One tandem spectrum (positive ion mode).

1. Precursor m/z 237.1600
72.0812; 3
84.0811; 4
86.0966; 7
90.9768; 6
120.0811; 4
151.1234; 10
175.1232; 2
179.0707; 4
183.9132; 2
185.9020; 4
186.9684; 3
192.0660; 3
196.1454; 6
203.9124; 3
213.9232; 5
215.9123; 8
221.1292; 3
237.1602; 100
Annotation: Ion formula probably C13H21N2O2+. The call may need more than this one scan. Retention time: 1.3 min.

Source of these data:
Instrument: maXis II
Run type: standard
Title: Foodomics - Workshop Dataset
Tags: Foodomics
